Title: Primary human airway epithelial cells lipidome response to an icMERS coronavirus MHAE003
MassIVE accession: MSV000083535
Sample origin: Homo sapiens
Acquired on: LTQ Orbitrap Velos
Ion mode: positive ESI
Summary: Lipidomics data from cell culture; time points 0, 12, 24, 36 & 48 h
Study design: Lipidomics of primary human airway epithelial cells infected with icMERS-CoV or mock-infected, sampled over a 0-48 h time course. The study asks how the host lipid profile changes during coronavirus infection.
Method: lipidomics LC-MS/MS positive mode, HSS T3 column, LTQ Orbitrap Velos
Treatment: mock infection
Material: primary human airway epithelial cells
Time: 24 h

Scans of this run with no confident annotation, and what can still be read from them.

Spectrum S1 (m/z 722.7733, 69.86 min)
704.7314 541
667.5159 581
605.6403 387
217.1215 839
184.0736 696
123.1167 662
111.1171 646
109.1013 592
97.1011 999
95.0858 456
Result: By mass alone: 123.1167 C9H15+, 111.1171 C8H15+, 109.1013 C8H13+, 97.1011 C7H13+, 95.0858 C7H11+.

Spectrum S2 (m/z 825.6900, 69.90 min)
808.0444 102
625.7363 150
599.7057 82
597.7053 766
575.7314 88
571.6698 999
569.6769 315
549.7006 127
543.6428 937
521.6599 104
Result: The ion is C51H94NaO6+. A better scan would help confirm this.

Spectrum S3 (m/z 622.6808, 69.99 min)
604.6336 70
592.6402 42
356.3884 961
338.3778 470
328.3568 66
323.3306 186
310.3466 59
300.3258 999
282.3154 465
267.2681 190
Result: Likely inorganic or metal-containing ion. A better scan would help confirm this. (p = 0.77)

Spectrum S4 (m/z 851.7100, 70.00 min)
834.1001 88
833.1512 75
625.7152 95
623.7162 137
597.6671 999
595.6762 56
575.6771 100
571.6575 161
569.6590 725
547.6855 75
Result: The ion is C53H96NaO6+. A better scan would help confirm this.

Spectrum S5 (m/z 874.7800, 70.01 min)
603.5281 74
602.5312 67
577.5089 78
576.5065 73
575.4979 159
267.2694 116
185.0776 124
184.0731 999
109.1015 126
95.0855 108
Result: By mass alone: 109.1015 C8H13+, 95.0855 C7H11+.

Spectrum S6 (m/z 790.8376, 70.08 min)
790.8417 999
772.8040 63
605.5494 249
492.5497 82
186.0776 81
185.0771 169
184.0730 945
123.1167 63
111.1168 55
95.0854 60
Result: By mass alone: 123.1167 C9H15+, 111.1168 C8H15+, 95.0854 C7H11+.

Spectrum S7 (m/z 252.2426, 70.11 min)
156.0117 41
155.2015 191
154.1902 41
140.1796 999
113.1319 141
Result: The ion is C15H30N3+. A better scan would help confirm this. Some main peaks are unassigned, so the spectrum may be mixed.

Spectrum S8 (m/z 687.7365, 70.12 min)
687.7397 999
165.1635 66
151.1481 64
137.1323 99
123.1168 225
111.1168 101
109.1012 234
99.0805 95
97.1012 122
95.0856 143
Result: By mass alone: 165.1635 C12H21+, 151.1481 C11H19+, 137.1323 C10H17+, 123.1168 C9H15+, 111.1168 C8H15+, 109.1012 C8H13+, 97.1012 C7H13+, 95.0856 C7H11+. Candidate ion formulas, none certain: C48H95O+ 0.37.

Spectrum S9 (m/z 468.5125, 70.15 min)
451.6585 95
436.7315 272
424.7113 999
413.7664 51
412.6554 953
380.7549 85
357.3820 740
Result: Tentative composition C31H66NO+.

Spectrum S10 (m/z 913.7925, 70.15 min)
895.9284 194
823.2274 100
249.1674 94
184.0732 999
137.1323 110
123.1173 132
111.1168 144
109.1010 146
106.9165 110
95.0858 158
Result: By mass alone: 137.1323 C10H17+, 123.1173 C9H15+, 111.1168 C8H15+, 109.1010 C8H13+, 95.0858 C7H11+.

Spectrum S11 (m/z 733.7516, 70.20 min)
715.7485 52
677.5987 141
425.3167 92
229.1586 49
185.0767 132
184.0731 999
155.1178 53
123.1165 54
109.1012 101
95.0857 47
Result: By mass alone: 123.1165 C9H15+, 109.1012 C8H13+.

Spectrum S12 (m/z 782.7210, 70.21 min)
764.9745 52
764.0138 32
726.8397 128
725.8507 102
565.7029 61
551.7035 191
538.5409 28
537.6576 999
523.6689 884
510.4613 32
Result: The ion is C48H96NO6+. A better scan would help confirm this.

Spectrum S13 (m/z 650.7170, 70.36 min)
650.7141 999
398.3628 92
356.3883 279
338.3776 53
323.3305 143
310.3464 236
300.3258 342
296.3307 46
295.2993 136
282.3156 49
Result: Candidate ion formulas, none certain: C44H92NO+ 0.68. Top candidate: [M+H]+ of C44H91NO. Assuming C44H92NO+: main product ions: 356.3883 C23H50NO+, 338.3776 C23H48N+, 323.3305 C22H43O+, 310.3464 C21H44N+, 300.3258 C19H42NO+, 296.3307 C20H42N+, 295.2993 C20H39O+, 282.3156 C19H40N+.

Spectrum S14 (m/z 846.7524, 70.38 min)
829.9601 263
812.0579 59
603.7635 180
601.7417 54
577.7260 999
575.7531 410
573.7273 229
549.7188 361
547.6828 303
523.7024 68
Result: Tentative composition C53H100NO6+.

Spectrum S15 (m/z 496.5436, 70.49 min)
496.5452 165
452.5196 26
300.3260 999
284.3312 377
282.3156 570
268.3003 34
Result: Ion C33H70NO+, likely [M]+ of C33H70NO; structure open. (p = 0.86).
Peak assignments: m/z 496.5452 C33H70NO+ (precursor); m/z 300.3260 C19H42NO+; m/z 284.3312 C19H42N+; m/z 282.3156 C19H40N+
Possible structures for C33H70NO [M]+ (probability): 0.15 CCCCCCCCCCCCCCCC[N+](C)(CCO)CCCCCCCCCCCCCC (in silico); 0.05 3-hydroxybutyl-methyl-di(tetradecyl)azanium, CCCCCCCCCCCCCC[N+](C)(CCCCCCCCCCCCCC)CCC(C)O; 0.04 CCCCCCCCCCCCCCCC[N+](C)(CCCCCCCCCCCCCC)C(C)O (in silico); 0.76 something else

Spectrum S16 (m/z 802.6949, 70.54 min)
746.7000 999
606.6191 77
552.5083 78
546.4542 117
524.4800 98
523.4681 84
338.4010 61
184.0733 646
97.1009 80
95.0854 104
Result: By mass alone: 97.1009 C7H13+, 95.0854 C7H11+.

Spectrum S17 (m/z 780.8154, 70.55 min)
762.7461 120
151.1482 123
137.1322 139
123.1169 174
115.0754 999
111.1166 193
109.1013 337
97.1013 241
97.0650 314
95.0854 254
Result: By mass alone: 151.1482 C11H19+, 137.1322 C10H17+, 123.1169 C9H15+, 111.1166 C8H15+, 109.1013 C8H13+, 97.1013 C7H13+, 95.0854 C7H11+.

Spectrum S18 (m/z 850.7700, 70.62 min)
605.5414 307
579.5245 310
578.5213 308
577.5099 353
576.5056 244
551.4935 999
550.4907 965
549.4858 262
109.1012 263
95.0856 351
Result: Tentative composition C53H102NO6+. What was isolated is the M+2 isotope of that ion. (p = 0.59)

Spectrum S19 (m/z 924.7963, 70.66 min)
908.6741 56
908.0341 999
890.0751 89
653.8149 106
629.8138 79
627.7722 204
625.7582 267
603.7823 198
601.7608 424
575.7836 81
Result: Tentative composition C59H106NO6+. A better scan would help confirm this. Some main peaks are unassigned, so the spectrum may be mixed.

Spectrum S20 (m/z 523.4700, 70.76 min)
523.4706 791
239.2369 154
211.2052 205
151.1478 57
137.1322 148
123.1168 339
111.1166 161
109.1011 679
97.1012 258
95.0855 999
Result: Tentative composition C33H63O4+.
Peak assignments: m/z 523.4706 C33H63O4+ (precursor); m/z 239.2369 C16H31O+; m/z 211.2052 C14H27O+; m/z 151.1478 C11H19+; m/z 137.1322 C10H17+; m/z 123.1168 C9H15+; m/z 111.1166 C8H15+; m/z 109.1011 C8H13+; m/z 97.1012 C7H13+; m/z 95.0855 C7H11+

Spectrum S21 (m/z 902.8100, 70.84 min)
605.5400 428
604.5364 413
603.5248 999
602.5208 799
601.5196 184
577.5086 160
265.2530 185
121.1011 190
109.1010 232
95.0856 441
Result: Tentative composition C57H108NO6+. A better scan would help confirm this. (p = 0.88).
Peak assignments: m/z 605.5400 C38H71NO4+•; m/z 603.5248 C38H69NO4+•; m/z 601.5196 C39H69O4+; m/z 577.5086 C36H67NO4+•; m/z 265.2530 C18H33O+; m/z 121.1011 C9H13+; m/z 109.1010 C8H13+; m/z 95.0856 C7H11+

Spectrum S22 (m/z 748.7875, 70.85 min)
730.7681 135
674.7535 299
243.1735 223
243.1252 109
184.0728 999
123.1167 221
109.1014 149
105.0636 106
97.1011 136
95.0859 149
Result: By mass alone: 123.1167 C9H15+, 109.1014 C8H13+, 97.1011 C7H13+, 95.0859 C7H11+.

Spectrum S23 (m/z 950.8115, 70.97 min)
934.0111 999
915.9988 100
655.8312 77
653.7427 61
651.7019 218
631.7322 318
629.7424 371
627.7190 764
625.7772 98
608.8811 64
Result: Tentative composition C61H108NO6+.

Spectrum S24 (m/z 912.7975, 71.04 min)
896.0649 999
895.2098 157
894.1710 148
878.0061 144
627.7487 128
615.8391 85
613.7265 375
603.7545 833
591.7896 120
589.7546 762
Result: Tentative composition C58H106NO6+.

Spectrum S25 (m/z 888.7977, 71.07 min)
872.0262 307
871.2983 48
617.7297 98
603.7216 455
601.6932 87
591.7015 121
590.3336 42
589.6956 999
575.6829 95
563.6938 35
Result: Tentative composition C56H106NO6+.

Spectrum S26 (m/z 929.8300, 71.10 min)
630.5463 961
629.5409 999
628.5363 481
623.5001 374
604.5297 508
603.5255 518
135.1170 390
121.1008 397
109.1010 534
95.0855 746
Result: Tentative composition C58H109N2O6+. Another ion of the same compound would help confirm this. (p = 0.56).
Peak assignments: m/z 630.5463 C40H72NO4+; m/z 629.5409 C40H71NO4+•; m/z 623.5001 C36H67N2O6+; m/z 604.5297 C38H70NO4+; m/z 603.5255 C38H69NO4+•; m/z 135.1170 C10H15+; m/z 121.1008 C9H13+; m/z 109.1010 C8H13+; m/z 95.0855 C7H11+

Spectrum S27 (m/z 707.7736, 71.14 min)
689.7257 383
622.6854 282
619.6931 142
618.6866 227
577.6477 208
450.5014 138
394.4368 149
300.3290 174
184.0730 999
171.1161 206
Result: Unassigned.

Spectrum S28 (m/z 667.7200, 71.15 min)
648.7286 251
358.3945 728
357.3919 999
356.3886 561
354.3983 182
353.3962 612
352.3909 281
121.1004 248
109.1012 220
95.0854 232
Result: By mass alone: 121.1004 C9H13+, 109.1012 C8H13+, 95.0854 C7H11+.

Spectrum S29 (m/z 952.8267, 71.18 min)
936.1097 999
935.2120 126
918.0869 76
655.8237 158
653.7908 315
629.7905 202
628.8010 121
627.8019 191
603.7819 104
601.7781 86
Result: Tentative composition C61H110NO6+. Some main peaks are unassigned, so the spectrum may be mixed.

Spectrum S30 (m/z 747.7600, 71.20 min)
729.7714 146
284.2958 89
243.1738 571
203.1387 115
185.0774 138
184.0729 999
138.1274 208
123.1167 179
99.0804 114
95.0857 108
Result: By mass alone: 138.1274 C9H16N+, 123.1167 C9H15+, 95.0857 C7H11+.

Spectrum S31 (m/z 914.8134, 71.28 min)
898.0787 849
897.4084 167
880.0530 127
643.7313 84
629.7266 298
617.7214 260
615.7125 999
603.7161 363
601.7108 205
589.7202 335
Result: Tentative composition C58H108NO6+.

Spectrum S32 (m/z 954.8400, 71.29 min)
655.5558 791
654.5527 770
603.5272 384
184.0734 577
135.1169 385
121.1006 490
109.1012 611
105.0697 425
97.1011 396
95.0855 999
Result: By mass alone: 135.1169 C10H15+, 121.1006 C9H13+, 109.1012 C8H13+, 105.0697 C8H9+, 97.1011 C7H13+, 95.0855 C7H11+.

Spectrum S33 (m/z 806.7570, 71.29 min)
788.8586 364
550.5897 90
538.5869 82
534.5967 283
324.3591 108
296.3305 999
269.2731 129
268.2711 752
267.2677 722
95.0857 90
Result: Tentative composition C51H100NO5+. A better scan would help confirm this. (p = 0.73).
Peak assignments: m/z 550.5897 C37H76NO+; m/z 534.5967 C37H76N+; m/z 296.3305 C20H42N+; m/z 267.2677 C18H35O+; m/z 95.0857 C7H11+

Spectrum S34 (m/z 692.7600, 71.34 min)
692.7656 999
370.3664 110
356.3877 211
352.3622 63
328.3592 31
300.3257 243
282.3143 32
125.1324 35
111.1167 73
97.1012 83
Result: Likely inorganic or metal-containing ion. A better scan would help confirm this. (p = 0.78)
